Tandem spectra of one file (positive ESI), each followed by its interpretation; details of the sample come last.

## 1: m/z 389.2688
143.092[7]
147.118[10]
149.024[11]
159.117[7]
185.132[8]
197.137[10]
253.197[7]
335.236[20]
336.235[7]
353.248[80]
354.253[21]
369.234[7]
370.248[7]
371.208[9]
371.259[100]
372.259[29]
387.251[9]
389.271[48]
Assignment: Likely formula C24H36O4 ([M+H]+, ion C24H37O4+). A better scan would help confirm this. Elutes at 4.2 min.
Peak assignments: 389.271: precursor; 371.259: C24H35O3+ (H2O lost); 353.248: C24H33O2+ (2 H2O lost); 335.236: C24H31O+ (3 H2O lost); 185.132: C14H17+; 159.117: C12H15+
Structure candidates for C24H36O4 [M+H]+, most likely first: 0.22 3,12-Diketocholanic acid, CC(CCC(=O)O)C1CCC2C3CCC4CC(=O)CCC4(C)C3CC(=O)C12C; 0.06 3beta-Hydroxy-11-oxo-5beta-chol-8-en-24-oic Acid, CC(CCC(=O)O)C1CCC2C3=C(C(=O)CC21C)C1(C)CCC(O)CC1CC3; 0.04 3alpha-Hydroxy-15-oxo-5beta-chol-8-en-24-oic Acid, CC(CCC(=O)O)C1CC(=O)C2C3=C(CCC21C)C1(C)CCC(O)CC1CC3; 0.68 other

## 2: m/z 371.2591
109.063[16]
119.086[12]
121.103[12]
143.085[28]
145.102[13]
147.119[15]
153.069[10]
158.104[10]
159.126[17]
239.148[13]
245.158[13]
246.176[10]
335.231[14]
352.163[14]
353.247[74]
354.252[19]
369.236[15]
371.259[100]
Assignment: Ion formula probably C24H35O3+. A better scan would help confirm this. Elutes at 4.2 min.

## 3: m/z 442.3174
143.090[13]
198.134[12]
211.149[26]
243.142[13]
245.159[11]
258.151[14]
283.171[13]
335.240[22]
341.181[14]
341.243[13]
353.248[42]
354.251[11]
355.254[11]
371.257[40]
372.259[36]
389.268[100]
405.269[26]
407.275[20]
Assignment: Ion formula probably C24H44NO6+. A better scan would help confirm this. Elutes at 4.2 min.

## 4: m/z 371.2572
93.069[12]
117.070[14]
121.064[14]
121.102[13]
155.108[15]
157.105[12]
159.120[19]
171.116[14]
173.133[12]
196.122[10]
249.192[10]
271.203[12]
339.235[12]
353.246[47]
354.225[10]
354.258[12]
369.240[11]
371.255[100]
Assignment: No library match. Formula: undetermined. Neutral losses: H2O to 353.246. By mass alone: 173.133 C13H17+, 121.102 C9H13+, 117.070 C9H9+. Elutes at 4.2 min.

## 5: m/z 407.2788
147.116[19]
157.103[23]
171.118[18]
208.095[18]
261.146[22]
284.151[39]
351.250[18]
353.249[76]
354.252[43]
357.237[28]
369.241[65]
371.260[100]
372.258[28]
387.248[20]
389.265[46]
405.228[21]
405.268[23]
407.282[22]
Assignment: Likely formula C24H38O5 ([M+H]+, ion C24H39O5+). Elutes at 4.2 min.

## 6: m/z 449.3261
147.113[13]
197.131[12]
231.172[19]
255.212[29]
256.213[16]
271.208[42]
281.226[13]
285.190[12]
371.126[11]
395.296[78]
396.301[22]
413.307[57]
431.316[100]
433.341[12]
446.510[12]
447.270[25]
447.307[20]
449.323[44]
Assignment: Ion formula probably C27H45O5+. Elutes at 4.2 min.

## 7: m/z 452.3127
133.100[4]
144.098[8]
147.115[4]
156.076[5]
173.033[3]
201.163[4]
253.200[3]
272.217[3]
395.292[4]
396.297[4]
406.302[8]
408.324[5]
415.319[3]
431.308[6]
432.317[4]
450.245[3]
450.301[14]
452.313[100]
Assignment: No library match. Formula: undetermined. Neutral losses: CO2 to 408.324. By mass alone: 156.076 C6H10N3O2+. Elutes at 4.3 min.

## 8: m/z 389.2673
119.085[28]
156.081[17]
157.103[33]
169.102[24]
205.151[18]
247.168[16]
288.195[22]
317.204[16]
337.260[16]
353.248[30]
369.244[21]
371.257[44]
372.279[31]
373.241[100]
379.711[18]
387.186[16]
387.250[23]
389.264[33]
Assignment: Ion formula C24H37O4+; adduct and structure open. A better scan would help confirm this. Some main peaks are unassigned, so the spectrum may be mixed. Elutes at 4.3 min.

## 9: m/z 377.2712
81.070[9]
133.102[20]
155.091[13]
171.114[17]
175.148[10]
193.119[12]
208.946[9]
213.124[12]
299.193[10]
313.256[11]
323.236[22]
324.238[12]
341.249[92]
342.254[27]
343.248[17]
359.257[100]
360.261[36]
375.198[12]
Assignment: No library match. Formula: undetermined. Neutral losses: 2 H2O to 341.249, CH2O2 + H2O to 313.256. By mass alone: 81.070 C6H9+. Elutes at 4.3 min.

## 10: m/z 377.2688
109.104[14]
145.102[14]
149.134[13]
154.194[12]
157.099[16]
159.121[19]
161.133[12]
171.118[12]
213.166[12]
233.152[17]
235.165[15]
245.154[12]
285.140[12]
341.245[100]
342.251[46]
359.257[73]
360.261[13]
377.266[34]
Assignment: Likely formula C23H36O4 ([M+H]+, ion C23H37O4+). Elutes at 4.3 min.

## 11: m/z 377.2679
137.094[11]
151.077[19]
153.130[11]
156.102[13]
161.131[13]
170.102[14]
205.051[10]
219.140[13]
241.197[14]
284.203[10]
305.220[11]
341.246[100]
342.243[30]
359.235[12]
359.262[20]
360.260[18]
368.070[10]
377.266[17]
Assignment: Ion formula C23H37O4+; adduct and structure open. Elutes at 4.3 min.

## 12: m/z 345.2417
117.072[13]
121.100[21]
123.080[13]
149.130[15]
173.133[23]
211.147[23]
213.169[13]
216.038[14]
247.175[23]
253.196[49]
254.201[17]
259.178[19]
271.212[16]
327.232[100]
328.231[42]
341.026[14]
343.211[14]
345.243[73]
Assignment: Ion formula C22H33O3+; adduct and structure open. Elutes at 4.3 min.

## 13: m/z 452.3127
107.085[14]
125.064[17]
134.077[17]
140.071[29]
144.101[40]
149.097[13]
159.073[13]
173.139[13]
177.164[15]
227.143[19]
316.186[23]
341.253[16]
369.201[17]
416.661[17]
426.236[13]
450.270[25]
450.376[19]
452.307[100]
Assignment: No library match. Formula: undetermined. By mass alone: 107.085 C8H11+. Elutes at 4.3 min.

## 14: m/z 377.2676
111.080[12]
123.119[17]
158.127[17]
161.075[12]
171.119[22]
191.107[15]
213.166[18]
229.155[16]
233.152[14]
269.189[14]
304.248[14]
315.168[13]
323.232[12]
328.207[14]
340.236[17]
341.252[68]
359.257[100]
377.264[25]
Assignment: Ion formula probably C23H37O4+. Some main peaks are unassigned, so the spectrum may be mixed. Elutes at 4.3 min.

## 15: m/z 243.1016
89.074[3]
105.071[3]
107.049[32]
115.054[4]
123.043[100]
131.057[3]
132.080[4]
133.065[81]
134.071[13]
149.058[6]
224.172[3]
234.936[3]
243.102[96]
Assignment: Likely formula C15H14O3 ([M+H]+, ion C15H15O3+). A better scan would help confirm this. Elutes at 4.3 min.
Peak assignments: 243.102: precursor; 133.065: C9H9O+ (C6H6O2 lost); 115.054: C9H7+ (C6H8O3 lost); 107.049: C7H7O+ (C8H8O2 lost)
Structure candidates for C15H14O3 [M+H]+, most likely first: 0.24 Equol, Oc1ccc(C2COc3cc(O)ccc3C2)cc1; 0.08 3-(3-hydroxyphenyl)-3,4-dihydro-2H-1-benzopyran-7-ol, Oc1cccc(C2COc3cc(O)ccc3C2)c1; 0.03 7,4'-Dihydroxyflavan, Oc1ccc(C2CCc3ccc(O)cc3O2)cc1; 0.65 other

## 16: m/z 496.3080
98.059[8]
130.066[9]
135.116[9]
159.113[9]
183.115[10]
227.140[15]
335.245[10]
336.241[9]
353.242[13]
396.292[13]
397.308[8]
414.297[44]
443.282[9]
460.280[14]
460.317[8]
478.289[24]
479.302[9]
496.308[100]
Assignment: Ion formula probably C27H46NO5S+. A better scan would help confirm this. Elutes at 4.4 min.

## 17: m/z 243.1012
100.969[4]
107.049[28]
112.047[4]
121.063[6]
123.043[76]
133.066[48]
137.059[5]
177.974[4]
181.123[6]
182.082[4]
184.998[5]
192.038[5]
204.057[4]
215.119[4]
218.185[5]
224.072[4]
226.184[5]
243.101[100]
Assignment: Likely formula C15H14O3 ([M+H]+, ion C15H15O3+). A better scan would help confirm this. Elutes at 4.4 min.
Peak assignments: 243.101: precursor; 137.059: C8H9O2+ (C7H6O lost); 133.066: C9H9O+ (C6H6O2 lost); 123.043: C7H7O2+ (C8H8O lost); 107.049: C7H7O+ (C8H8O2 lost)
Structure candidates for C15H14O3 [M+H]+, most likely first: 0.23 Equol, Oc1ccc(C2COc3cc(O)ccc3C2)cc1; 0.13 3-(3-hydroxyphenyl)-3,4-dihydro-2H-1-benzopyran-7-ol, Oc1cccc(C2COc3cc(O)ccc3C2)c1; 0.03 7,4'-Dihydroxyflavan, Oc1ccc(C2CCc3ccc(O)cc3O2)cc1; 0.61 other

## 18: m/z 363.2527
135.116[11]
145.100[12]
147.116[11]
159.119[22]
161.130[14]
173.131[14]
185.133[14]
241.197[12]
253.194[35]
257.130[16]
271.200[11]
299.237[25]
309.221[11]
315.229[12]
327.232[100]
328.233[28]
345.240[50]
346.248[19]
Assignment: Ion formula C22H35O4+; adduct and structure open. A better scan would help confirm this. Elutes at 4.4 min.
Peak assignments: 327.232: C22H31O2+ (2 H2O lost); 309.221: C22H29O+ (3 H2O lost); 299.237: C21H31O+ (CH2O2 + H2O lost); 253.194: C19H25+ (C3H10O4 lost); 185.133: C14H17+ (C8H18O4 lost); 173.131: C13H17+ (C9H18O4 lost); 145.100: C11H13+; 135.116: C10H15+
Structure candidates for C22H34O4 [M+H]+, most likely first: 0.09 CC(C(=O)O)C1CCC2C3CCC4CC(O)CCC4(C)C3C(=O)CC12C; 0.05 CC1C(=O)OC2CC3C4CCC5CC(O)C(O)CC5(C)C4CCC3(C)C21; 0.86 other

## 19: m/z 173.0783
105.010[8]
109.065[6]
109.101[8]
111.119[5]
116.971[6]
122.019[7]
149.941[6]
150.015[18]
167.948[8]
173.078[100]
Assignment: Ion formula probably C6H14NaO4+. The call may need more than this one scan. Elutes at 4.4 min.

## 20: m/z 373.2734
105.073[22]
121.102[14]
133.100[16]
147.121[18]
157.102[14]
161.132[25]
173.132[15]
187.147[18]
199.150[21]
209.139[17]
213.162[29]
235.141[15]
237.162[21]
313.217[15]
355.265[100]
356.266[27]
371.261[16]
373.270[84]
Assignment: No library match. Formula: undetermined. By mass alone: 173.132 C13H17+, 161.132 C12H17+. Elutes at 4.4 min.

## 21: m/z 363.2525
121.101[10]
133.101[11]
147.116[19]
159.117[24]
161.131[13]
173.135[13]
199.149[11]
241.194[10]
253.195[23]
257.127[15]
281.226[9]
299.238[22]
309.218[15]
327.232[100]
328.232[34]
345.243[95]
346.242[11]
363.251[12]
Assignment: Likely formula C22H34O4 ([M+H]+, ion C22H35O4+). Elutes at 4.4 min.
Peak assignments: 363.251: precursor; 345.243: C22H33O3+ (H2O lost); 327.232: C22H31O2+ (2 H2O lost); 281.226: C21H29+ (CH6O4 lost); 253.195: C19H25+ (C3H10O4 lost); 199.149: C15H19+ (C7H16O4 lost); 159.117: C12H15+; 147.116: C11H15+; 133.101: C10H13+; 121.101: C9H13+
Structure candidates, most likely first: 0.07 CC1C(=O)OC2CC3C4CCC5CC(O)C(O)CC5(C)C4CCC3(C)C21 as [M+H]+; 0.07 Dinorhyocholic acid, CC(C(=O)O)C1CCC2C3C(O)C(O)C4CC(O)CCC4(C)C3CCC12C as [M+H-H2O]+; 0.86 other

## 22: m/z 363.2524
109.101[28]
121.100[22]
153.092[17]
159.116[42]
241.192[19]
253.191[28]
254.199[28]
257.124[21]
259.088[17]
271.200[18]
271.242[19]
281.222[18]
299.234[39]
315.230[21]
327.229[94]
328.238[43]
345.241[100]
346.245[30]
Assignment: Likely formula C22H34O4 ([M+H]+, ion C22H35O4+). Elutes at 4.4 min.

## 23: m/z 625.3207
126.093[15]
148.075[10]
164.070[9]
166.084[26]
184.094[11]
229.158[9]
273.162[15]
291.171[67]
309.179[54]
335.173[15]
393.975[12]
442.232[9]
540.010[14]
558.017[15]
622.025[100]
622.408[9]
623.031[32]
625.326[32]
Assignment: Ion formula probably C33H45N4O8+. The call may need more than this one scan. Elutes at 4.4 min.

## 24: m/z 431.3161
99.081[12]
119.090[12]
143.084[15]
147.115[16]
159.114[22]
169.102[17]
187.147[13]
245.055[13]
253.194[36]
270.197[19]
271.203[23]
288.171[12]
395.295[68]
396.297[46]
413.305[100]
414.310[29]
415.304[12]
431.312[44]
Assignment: Ion formula C27H43O4+; adduct and structure open. Elutes at 4.4 min.

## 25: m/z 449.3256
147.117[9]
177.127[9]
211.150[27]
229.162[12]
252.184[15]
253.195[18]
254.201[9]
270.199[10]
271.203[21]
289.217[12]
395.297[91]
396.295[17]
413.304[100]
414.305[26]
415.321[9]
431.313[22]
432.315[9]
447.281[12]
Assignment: Ion formula C27H45O5+; adduct and structure open. A better scan would help confirm this. Elutes at 4.5 min.

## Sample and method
Source: Mus musculus
MS platform: maXis
Study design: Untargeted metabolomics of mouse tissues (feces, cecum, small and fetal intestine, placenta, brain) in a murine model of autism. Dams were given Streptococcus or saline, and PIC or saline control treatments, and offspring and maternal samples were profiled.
Project: CalTech murine model autism study
MassIVE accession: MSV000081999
